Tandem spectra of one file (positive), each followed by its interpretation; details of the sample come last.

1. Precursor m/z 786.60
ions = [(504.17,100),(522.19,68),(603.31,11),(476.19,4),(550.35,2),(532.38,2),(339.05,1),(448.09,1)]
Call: Best ion formula, uncertain: C44H85NO8P+. Retention time: 1500 s.

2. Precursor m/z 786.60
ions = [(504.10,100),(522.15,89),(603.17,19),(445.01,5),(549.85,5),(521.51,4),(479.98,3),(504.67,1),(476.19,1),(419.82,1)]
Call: Best ion formula, uncertain: C44H85NO8P+. A better scan would help confirm this. Retention time: 1505 s.

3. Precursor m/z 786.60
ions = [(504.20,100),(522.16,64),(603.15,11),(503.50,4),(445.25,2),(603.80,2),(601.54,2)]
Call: Best ion formula, uncertain: C44H85NO8P+. Retention time: 1508 s.

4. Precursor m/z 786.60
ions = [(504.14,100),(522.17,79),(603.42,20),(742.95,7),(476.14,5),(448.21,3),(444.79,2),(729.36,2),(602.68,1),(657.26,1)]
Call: Best ion formula, uncertain: C44H85NO8P+. A better scan would help confirm this. Retention time: 1509 s.

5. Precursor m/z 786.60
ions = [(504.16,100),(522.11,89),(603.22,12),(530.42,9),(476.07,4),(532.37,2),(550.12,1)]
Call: Best ion formula, uncertain: C44H85NO8P+. A better scan would help confirm this. Retention time: 1510 s.

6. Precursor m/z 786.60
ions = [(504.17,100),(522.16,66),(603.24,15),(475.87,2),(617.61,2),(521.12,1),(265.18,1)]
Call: Best ion formula, uncertain: C44H85NO8P+. Retention time: 1514 s.

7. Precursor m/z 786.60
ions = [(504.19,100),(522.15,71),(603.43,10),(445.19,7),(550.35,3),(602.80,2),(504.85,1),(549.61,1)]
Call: Best ion formula, uncertain: C44H85NO8P+. Retention time: 1515 s.

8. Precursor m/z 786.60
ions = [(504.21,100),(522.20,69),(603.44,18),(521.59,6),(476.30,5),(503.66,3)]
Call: Best ion formula, uncertain: C44H85NO8P+. A better scan would help confirm this. Retention time: 1516 s.

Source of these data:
Organism or sample type: Homo sapiens
Preparation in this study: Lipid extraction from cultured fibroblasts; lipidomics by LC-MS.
Material: fibroblast cells
Treatment: human cytomegalovirus infection
Project: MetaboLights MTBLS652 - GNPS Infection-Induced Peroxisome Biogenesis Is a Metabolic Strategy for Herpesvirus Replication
